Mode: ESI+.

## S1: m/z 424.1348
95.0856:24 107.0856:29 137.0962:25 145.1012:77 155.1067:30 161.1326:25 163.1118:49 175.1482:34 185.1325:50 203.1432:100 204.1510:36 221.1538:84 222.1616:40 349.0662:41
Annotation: By mass alone: 163.1118 C11H15O+, 161.1326 C12H17+, 155.1067 C9H15O2+, 145.1012 C11H13+, 137.0962 C9H13O+, 107.0856 C8H11+, 95.0856 C7H11+. Formula candidates: C18H22N3O9+ (96% of fragment height). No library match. Retention time: 10.3 min.

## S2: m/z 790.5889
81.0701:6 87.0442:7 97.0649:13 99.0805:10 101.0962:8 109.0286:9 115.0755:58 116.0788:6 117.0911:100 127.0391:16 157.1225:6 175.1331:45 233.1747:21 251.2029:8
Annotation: Likely CC(O)COC(C)COC(C)COC(C)COC(C)COC(C)COC(C)COC(C)COC(C)COC(C)COC(C)COC(C)COC(C)CO (C39H80O14, [M+NH4]+). Retention time: 10.3 min.
Structure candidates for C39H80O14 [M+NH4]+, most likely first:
- 0.73 CC(O)COC(C)COC(C)COC(C)COC(C)COC(C)COC(C)COC(C)COC(C)COC(C)COC(C)COC(C)COC(C)CO
- 0.27 none of these
Peak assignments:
- 81.0701: C6H9+
- 87.0442: C4H7O2+
- 97.0649: C6H9O+
- 99.0805: C6H11O+
- 101.0962: C6H13O+
- 109.0286: C6H5O2+
- 115.0755: C6H11O2+
- 117.0911: C6H13O2+
- 127.0391: C6H7O3+
- 157.1225: C9H17O2+
- 175.1331: C9H19O3+
- 233.1747: C12H25O4+

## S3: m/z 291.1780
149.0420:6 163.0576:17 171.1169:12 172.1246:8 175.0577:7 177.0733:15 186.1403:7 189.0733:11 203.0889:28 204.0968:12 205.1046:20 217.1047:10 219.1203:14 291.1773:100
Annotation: Best ion formula, uncertain: C18H27OS+. This scan alone may not settle the call. Retention time: 10.3 min.
Peak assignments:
- 149.0420: C9H9S+
- 163.0576: C10H11S+
- 171.1169: C13H15+
- 172.1246: C13H16+•
- 175.0577: C11H11S+
- 177.0733: C11H13S+
- 186.1403: C14H18+•
- 189.0733: C12H13S+
- 203.0889: C13H15S+ (loss of C5H12O)
- 204.0968: C13H16S+•
- 205.1046: C13H17S+ (loss of C5H10O)
- 217.1047: C14H17S+ (loss of C4H10O)
- 219.1203: C14H19S+ (loss of C4H8O)
- 291.1773: C18H27OS+ (precursor)

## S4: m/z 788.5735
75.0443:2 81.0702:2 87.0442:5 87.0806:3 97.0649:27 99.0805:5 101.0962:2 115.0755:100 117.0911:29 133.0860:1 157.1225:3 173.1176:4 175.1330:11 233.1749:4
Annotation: Best ion formula, uncertain: C39H82NO14+. Retention time: 10.3 min.
Structure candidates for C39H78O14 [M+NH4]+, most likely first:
- 0.16 CC(O)COC(C)COC(C)COC(C)COC(C)COC(C)COC(C)COC(C)COC(C)COC(C)COC(C)COC(C)COCC1CO1 (in silico)
- 0.84 none of these
Peak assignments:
- 87.0442: C4H7O2+
- 97.0649: C6H9O+
- 99.0805: C6H11O+
- 115.0755: C6H11O2+
- 117.0911: C6H13O2+
- 175.1330: C9H19O3+
- 233.1749: C12H25O4+

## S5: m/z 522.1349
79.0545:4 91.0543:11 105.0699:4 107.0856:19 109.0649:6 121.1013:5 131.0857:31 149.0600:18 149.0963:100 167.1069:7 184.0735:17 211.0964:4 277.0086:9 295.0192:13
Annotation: By mass alone: 167.1069 C10H15O2+, 149.0963 C10H13O+, 131.0857 C10H11+, 109.0649 C7H9O+, 107.0856 C8H11+, 91.0543 C7H7+. No formula scored well. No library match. Retention time: 10.3 min.

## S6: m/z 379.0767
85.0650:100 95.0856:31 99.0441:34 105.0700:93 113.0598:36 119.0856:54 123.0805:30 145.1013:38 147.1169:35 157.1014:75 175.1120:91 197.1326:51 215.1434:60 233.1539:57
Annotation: By mass alone: 157.1014 C12H13+, 147.1169 C11H15+, 145.1013 C11H13+, 119.0856 C9H11+, 113.0598 C6H9O2+, 105.0700 C8H9+, 99.0441 C5H7O2+, 95.0856 C7H11+, 85.0650 C5H9O+. No formula scored well. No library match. Retention time: 10.3 min.

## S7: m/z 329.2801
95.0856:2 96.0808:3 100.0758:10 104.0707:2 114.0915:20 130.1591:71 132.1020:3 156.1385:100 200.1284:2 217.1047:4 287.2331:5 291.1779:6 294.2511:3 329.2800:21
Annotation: Best ion formula, uncertain: C18H37N2O3+. Another ion of the same compound would help confirm this. Retention time: 10.4 min.
Peak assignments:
- 100.0758: C5H10NO+
- 114.0915: C6H12NO+
- 130.1591: C8H20N+
- 156.1385: C9H18NO+
- 287.2331: C15H31N2O3+ (loss of C3H6)
- 329.2800: C18H37N2O3+ (precursor)

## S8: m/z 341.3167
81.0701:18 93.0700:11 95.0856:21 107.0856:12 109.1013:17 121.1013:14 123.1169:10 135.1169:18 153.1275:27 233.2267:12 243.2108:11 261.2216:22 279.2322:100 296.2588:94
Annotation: Best ion formula, uncertain: C20H41N2O2+. Another ion of the same compound would help confirm this. Retention time: 10.4 min.
Peak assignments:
- 81.0701: C6H9+
- 93.0700: C7H9+
- 95.0856: C7H11+
- 107.0856: C8H11+
- 109.1013: C8H13+
- 123.1169: C9H15+
- 135.1169: C10H15+
- 153.1275: C10H17O+
- 233.2267: C17H29+
- 296.2588: C18H34NO2+ (loss of C2H7N)

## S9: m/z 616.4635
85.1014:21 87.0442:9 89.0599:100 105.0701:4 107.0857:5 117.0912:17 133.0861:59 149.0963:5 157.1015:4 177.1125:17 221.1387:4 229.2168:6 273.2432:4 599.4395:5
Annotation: [M+NH4]+ of C30H62O11; a weak lead is CCCCCCCCCCOCCOCCOCCOCCOCCOCCOCCOCCOCCOCCO or something close to it. Retention time: 10.4 min.
Structure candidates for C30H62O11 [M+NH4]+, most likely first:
- 0.35 CCCCCCCCCCOCCOCCOCCOCCOCCOCCOCCOCCOCCOCCO
- 0.65 none of these
Peak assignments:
- 85.1014: C6H13+
- 87.0442: C4H7O2+
- 89.0599: C4H9O2+
- 105.0701: C8H9+
- 107.0857: C8H11+
- 117.0912: C6H13O2+
- 133.0861: C6H13O3+
- 149.0963: C10H13O+
- 177.1125: C8H17O4+
- 221.1387: C10H21O5+
- 229.2168: C14H29O2+
- 273.2432: C16H33O3+

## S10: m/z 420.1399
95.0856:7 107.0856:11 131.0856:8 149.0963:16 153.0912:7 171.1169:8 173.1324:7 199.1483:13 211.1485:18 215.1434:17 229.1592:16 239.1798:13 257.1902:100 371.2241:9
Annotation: By mass alone: 173.1324 C13H17+, 171.1169 C13H15+, 153.0912 C9H13O2+, 149.0963 C10H13O+, 131.0856 C10H11+, 107.0856 C8H11+, 95.0856 C7H11+. Formula candidates: C22H27ClNO3S+ (96% of fragment height). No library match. Retention time: 10.4 min.

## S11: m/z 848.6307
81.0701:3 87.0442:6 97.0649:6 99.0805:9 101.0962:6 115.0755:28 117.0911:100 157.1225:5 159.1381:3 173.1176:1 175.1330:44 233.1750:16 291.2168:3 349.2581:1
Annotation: Likely CC(O)COC(C)COC(C)COC(C)COC(C)COC(C)COC(C)COC(C)COC(C)COC(C)COC(C)COC(C)COC(C)COC(C)CO (C42H86O15, [M+NH4]+). Likely class: Organooxygen compounds. Retention time: 10.4 min.
Structure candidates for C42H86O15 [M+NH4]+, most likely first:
- 0.78 CC(O)COC(C)COC(C)COC(C)COC(C)COC(C)COC(C)COC(C)COC(C)COC(C)COC(C)COC(C)COC(C)COC(C)CO
- 0.22 none of these
Peak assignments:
- 87.0442: C4H7O2+
- 97.0649: C6H9O+
- 99.0805: C6H11O+
- 101.0962: C6H13O+
- 115.0755: C6H11O2+
- 117.0911: C6H13O2+
- 157.1225: C9H17O2+
- 175.1330: C9H19O3+
- 233.1750: C12H25O4+

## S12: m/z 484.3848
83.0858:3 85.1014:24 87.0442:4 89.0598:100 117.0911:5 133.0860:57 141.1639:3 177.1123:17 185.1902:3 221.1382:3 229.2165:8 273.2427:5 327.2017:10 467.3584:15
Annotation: [M+NH4]+ of C24H50O8; a weak lead is CCCCCCCCCCOCCOCCOCCOCCOCCOCCOCCO or something close to it. Retention time: 10.4 min.
Structure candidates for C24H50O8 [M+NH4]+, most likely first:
- 0.66 CCCCCCCCCCOCCOCCOCCOCCOCCOCCOCCO
- 0.34 none of these
Peak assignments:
- 85.1014: C6H13+
- 89.0598: C4H9O2+
- 117.0911: C6H13O2+
- 133.0860: C6H13O3+
- 177.1123: C8H17O4+
- 229.2165: C14H29O2+
- 327.2017: C14H31O8+
- 467.3584: C24H51O8+ (loss of NH3)

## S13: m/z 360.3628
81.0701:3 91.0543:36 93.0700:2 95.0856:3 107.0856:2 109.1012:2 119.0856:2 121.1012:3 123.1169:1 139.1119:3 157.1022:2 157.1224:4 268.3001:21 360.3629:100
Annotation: [M]+ of C25H46N; probably Cetalkonium, CCCCCCCCCCCCCCCC[N+](C)(C)Cc1ccccc1 or a near isomer. Retention time: 10.4 min.
Structure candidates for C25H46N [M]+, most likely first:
- 0.89 Cetalkonium, CCCCCCCCCCCCCCCC[N+](C)(C)Cc1ccccc1
- 0.11 none of these
Peak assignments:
- 81.0701: C6H9+
- 91.0543: C7H7+
- 93.0700: C7H9+
- 95.0856: C7H11+
- 107.0856: C8H11+
- 109.1012: C8H13+
- 119.0856: C9H11+
- 123.1169: C9H15+
- 268.3001: C18H38N+ (loss of C7H8)
- 360.3629: C25H46N+ (precursor)

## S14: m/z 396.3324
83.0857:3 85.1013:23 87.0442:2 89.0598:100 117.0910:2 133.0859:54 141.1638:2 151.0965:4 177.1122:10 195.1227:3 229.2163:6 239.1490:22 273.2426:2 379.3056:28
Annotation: [M+NH4]+ of C20H42O6; a weak lead is 2-[2-[2-[2-(2-decoxyethoxy)ethoxy]ethoxy]ethoxy]ethanol, CCCCCCCCCCOCCOCCOCCOCCOCCO or something close to it. Likely class: Organooxygen compounds. Retention time: 10.4 min.
Structure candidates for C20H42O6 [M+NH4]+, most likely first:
- 0.51 2-[2-[2-[2-(2-decoxyethoxy)ethoxy]ethoxy]ethoxy]ethanol, CCCCCCCCCCOCCOCCOCCOCCOCCO
- 0.06 CCCCC(C)CCCCOCCOCCOCCOCCOCCO
- 0.05 CCCCCCC(C)CCOCCOCCOCCOCCOCCO
- 0.04 CC(C)CCCCCCCOCCOCCOCCOCCOCCO
- 0.04 CCCCCC(C)CCCOCCOCCOCCOCCOCCO
- 0.30 none of these
Peak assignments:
- 85.1013: C6H13+
- 89.0598: C4H9O2+
- 133.0859: C6H13O3+
- 151.0965: C6H15O4+
- 177.1122: C8H17O4+
- 239.1490: C10H23O6+
- 379.3056: C20H43O6+ (loss of NH3)

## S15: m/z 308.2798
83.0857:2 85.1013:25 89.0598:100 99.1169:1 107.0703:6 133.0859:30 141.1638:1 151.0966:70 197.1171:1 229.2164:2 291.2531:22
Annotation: [M+NH4]+ of C16H34O4; a weak lead is 2-[2-(2-decoxyethoxy)ethoxy]ethanol, CCCCCCCCCCOCCOCCOCCO or something close to it. Retention time: 10.4 min.
Structure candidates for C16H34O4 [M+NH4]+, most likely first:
- 0.56 2-[2-(2-decoxyethoxy)ethoxy]ethanol, CCCCCCCCCCOCCOCCOCCO
- 0.11 2-[2-[2-(8-methylnonoxy)ethoxy]ethoxy]ethanol, CC(C)CCCCCCCOCCOCCOCCO
- 0.33 none of these
Peak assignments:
- 85.1013: C6H13+
- 107.0703: C4H11O3+
- 151.0966: C6H15O4+
- 291.2531: C16H35O4+ (loss of NH3)

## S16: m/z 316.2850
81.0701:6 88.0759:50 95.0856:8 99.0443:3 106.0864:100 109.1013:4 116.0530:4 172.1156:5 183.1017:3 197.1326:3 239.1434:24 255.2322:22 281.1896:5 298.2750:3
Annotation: [M+H]+ of C18H37NO3; a weak lead is N,N-bis(2-hydroxyethyl)tetradecanamide, CCCCCCCCCCCCCC(=O)N(CCO)CCO or something close to it. Retention time: 10.5 min.
Structure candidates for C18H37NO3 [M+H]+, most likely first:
- 0.37 N,N-bis(2-hydroxyethyl)tetradecanamide, CCCCCCCCCCCCCC(=O)N(CCO)CCO
- 0.63 none of these
Peak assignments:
- 81.0701: C6H9+
- 88.0759: C4H10NO+
- 95.0856: C7H11+
- 106.0864: C4H12NO2+
- 109.1013: C8H13+
- 255.2322: C16H31O2+ (loss of C2H7NO)

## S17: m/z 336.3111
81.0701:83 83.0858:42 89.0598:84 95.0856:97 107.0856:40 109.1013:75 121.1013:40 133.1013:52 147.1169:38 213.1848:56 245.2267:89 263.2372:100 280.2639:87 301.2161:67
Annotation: Best ion formula, uncertain: C18H42NO4+. Retention time: 10.5 min.
Peak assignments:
- 81.0701: C6H9+
- 83.0858: C6H11+
- 95.0856: C7H11+
- 107.0856: C8H11+
- 109.1013: C8H13+
- 133.1013: C10H13+
- 147.1169: C11H15+

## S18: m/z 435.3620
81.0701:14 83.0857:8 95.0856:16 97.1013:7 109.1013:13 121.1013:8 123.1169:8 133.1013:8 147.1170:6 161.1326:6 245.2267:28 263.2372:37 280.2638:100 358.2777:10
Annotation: By mass alone: 161.1326 C12H17+, 147.1170 C11H15+, 133.1013 C10H13+, 123.1169 C9H15+, 109.1013 C8H13+, 97.1013 C7H13+, 95.0856 C7H11+, 83.0857 C6H11+, 81.0701 C6H9+. No formula scored well. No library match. Retention time: 10.5 min.

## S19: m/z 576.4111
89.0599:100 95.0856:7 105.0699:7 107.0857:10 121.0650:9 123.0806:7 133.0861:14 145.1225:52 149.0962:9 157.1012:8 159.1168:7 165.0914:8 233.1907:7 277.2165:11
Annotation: [M+NH4]+ of C30H54O9; a weak lead is CCCCCCCCc1ccc(OCCOCCOCCOCCOCCOCCOCCOCCO)cc1 or something close to it. Retention time: 10.5 min.
Structure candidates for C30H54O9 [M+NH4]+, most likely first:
- 0.09 CCCCCCCCc1ccc(OCCOCCOCCOCCOCCOCCOCCOCCO)cc1
- 0.09 Anapoe-X-114, CC(C)(C)CC(C)(C)c1ccc(OCCOCCOCCOCCOCCOCCOCCOCCO)cc1
- 0.82 none of these
Peak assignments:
- 89.0599: C4H9O2+
- 95.0856: C7H11+
- 105.0699: C8H9+
- 107.0857: C8H11+
- 121.0650: C8H9O+
- 133.0861: C6H13O3+
- 145.1225: C8H17O2+
- 149.0962: C10H13O+
- 157.1012: C12H13+
- 159.1168: C12H15+
- 165.0914: C10H13O2+
- 233.1907: C16H25O+
- 277.2165: C18H29O2+

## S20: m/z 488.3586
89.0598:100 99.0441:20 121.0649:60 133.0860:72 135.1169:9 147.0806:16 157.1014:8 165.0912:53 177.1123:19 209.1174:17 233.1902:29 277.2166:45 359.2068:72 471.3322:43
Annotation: [M+NH4]+ of C26H46O7; best candidate, uncertain: CC(C)(C)CC(C)(C)c1ccc(OCCOCCOCCOCCOCCOCCO)cc1. Likely class: Benzene and substituted derivatives. Retention time: 10.5 min.
Structure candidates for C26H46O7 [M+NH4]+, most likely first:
- 0.51 CC(C)(C)CC(C)(C)c1ccc(OCCOCCOCCOCCOCCOCCO)cc1
- 0.49 none of these
Peak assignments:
- 99.0441: C5H7O2+
- 121.0649: C8H9O+
- 135.1169: C10H15+
- 147.0806: C10H11O+
- 157.1014: C12H13+
- 165.0912: C10H13O2+
- 209.1174: C12H17O3+
- 233.1902: C16H25O+
- 359.2068: C18H31O7+
- 471.3322: C26H47O7+ (loss of NH3)

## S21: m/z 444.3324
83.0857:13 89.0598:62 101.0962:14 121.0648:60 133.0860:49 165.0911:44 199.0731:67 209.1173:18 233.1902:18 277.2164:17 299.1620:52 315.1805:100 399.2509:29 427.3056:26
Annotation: [M+NH4]+ of C24H42O6; a weak lead is CC(C)(C)CC(C)(C)c1ccc(OCCOCCOCCOCCOCCO)cc1 or something close to it. Likely class: Benzene and substituted derivatives. Retention time: 10.5 min.
Structure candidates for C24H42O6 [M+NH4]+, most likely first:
- 0.35 CC(C)(C)CC(C)(C)c1ccc(OCCOCCOCCOCCOCCO)cc1
- 0.65 none of these
Peak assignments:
- 83.0857: C6H11+
- 101.0962: C6H13O+
- 121.0648: C8H9O+
- 165.0911: C10H13O2+
- 209.1173: C12H17O3+
- 233.1902: C16H25O+
- 315.1805: C16H27O6+
- 427.3056: C24H43O6+ (loss of NH3)

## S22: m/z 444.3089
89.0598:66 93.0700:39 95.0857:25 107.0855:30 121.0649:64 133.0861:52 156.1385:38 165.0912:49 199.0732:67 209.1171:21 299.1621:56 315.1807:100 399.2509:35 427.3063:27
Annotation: Best ion formula, uncertain: C20H47NO7P+. This scan alone may not settle the call. Retention time: 10.5 min.
Peak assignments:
- 89.0598: C4H9O2+
- 93.0700: C7H9+
- 95.0857: C7H11+
- 107.0855: C8H11+
- 121.0649: C8H9O+
- 133.0861: C6H13O3+
- 156.1385: C9H18NO+
- 165.0912: C10H13O2+
- 199.0732: C6H16O5P+
- 209.1171: C12H17O3+
- 299.1621: C12H28O6P+
- 399.2509: C18H40O7P+ (loss of C2H7N)

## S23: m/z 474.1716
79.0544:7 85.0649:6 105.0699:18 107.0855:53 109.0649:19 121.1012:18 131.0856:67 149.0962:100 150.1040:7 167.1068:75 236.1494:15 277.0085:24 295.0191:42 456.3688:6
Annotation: By mass alone: 167.1068 C10H15O2+, 149.0962 C10H13O+, 131.0856 C10H11+, 109.0649 C7H9O+, 107.0855 C8H11+, 105.0699 C8H9+, 85.0649 C5H9O+, 79.0544 C6H7+. No formula scored well. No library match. Retention time: 10.5 min.

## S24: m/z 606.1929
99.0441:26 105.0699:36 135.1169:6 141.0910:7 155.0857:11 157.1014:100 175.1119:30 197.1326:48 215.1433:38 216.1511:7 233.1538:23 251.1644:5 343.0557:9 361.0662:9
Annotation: By mass alone: 157.1014 C12H13+, 155.0857 C12H11+, 141.0910 C8H13O2+, 135.1169 C10H15+, 105.0699 C8H9+, 99.0441 C5H7O2+. Formula candidates: C27H32N3O13+ (100% of fragment height). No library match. Retention time: 10.5 min.

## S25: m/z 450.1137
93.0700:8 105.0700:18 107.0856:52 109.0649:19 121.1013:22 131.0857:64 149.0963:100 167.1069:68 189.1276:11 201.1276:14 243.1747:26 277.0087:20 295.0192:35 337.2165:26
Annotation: By mass alone: 167.1069 C10H15O2+, 149.0963 C10H13O+, 131.0857 C10H11+, 109.0649 C7H9O+, 107.0856 C8H11+, 105.0700 C8H9+, 93.0700 C7H9+. Formula candidates: C15H26NNaO11P+ (95% of fragment height). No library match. Retention time: 10.5 min.

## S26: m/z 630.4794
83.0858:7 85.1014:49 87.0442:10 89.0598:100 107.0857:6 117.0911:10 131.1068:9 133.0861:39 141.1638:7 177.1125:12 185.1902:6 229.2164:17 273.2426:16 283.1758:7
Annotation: [M+NH4]+ of C31H64O11; a weak lead is CCCCCCCCCCCOCCOCCOCCOCCOCCOCCOCCOCCOCCOCCO or something close to it. Retention time: 10.6 min.
Peak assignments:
- 83.0858: C6H11+
- 85.1014: C6H13+
- 87.0442: C4H7O2+
- 89.0598: C4H9O2+
- 107.0857: C8H11+
- 117.0911: C6H13O2+
- 131.1068: C7H15O2+
- 133.0861: C6H13O3+
- 141.1638: C10H21+
- 177.1125: C8H17O4+
- 185.1902: C12H25O+
- 229.2164: C14H29O2+
- 273.2426: C16H33O3+
- 283.1758: C12H27O7+

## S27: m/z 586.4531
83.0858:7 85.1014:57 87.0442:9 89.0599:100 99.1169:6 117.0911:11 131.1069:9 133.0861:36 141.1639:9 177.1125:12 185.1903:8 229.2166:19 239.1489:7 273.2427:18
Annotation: [M+NH4]+ of C29H60O10; a weak lead is CCCCCCCCCCCOCCOCCOCCOCCOCCOCCOCCOCCOCCO or something close to it. Likely class: Organooxygen compounds. Retention time: 10.6 min.
Peak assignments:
- 83.0858: C6H11+
- 85.1014: C6H13+
- 87.0442: C4H7O2+
- 89.0599: C4H9O2+
- 99.1169: C7H15+
- 117.0911: C6H13O2+
- 131.1069: C7H15O2+
- 133.0861: C6H13O3+
- 141.1639: C10H21+
- 177.1125: C8H17O4+
- 185.1903: C12H25O+
- 229.2166: C14H29O2+
- 239.1489: C10H23O6+
- 273.2427: C16H33O3+

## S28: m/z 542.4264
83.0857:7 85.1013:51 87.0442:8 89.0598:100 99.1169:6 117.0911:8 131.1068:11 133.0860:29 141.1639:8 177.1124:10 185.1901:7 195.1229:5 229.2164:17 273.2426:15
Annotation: [M+NH4]+ of C27H56O9; a weak lead is CCCCCCCCCCCOCCOCCOCCOCCOCCOCCOCCOCCO or something close to it. Likely class: Organooxygen compounds. Retention time: 10.6 min.
Peak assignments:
- 83.0857: C6H11+
- 85.1013: C6H13+
- 87.0442: C4H7O2+
- 89.0598: C4H9O2+
- 99.1169: C7H15+
- 117.0911: C6H13O2+
- 131.1068: C7H15O2+
- 133.0860: C6H13O3+
- 141.1639: C10H21+
- 177.1124: C8H17O4+
- 185.1901: C12H25O+
- 195.1229: C8H19O5+
- 229.2164: C14H29O2+
- 273.2426: C16H33O3+

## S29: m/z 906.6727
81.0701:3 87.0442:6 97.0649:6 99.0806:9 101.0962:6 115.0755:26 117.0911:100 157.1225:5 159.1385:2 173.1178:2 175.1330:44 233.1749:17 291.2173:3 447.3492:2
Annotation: Likely CC(O)COC(C)COC(C)COC(C)COC(C)COC(C)COC(C)COC(C)COC(C)COC(C)COC(C)COC(C)COC(C)COC(C)COC(C)CO (C45H92O16, [M+NH4]+). Retention time: 10.6 min.
Structure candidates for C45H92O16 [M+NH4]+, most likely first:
- 0.77 CC(O)COC(C)COC(C)COC(C)COC(C)COC(C)COC(C)COC(C)COC(C)COC(C)COC(C)COC(C)COC(C)COC(C)COC(C)CO
- 0.23 none of these
Peak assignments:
- 87.0442: C4H7O2+
- 97.0649: C6H9O+
- 99.0806: C6H11O+
- 101.0962: C6H13O+
- 115.0755: C6H11O2+
- 117.0911: C6H13O2+
- 157.1225: C9H17O2+
- 175.1330: C9H19O3+
- 233.1749: C12H25O4+

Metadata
Source given for the study: environmental samples
MS platform: Q Exactive
Preparation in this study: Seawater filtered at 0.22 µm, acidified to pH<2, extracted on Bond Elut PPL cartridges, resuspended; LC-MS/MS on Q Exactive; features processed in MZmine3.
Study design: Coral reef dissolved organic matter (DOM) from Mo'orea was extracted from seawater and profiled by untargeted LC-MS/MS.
Setting: coral reef, Mo'orea
Material: seawater DOM (PPL extract)
Method: Q Exactive LC-MS/MS, PPL extract
Dataset: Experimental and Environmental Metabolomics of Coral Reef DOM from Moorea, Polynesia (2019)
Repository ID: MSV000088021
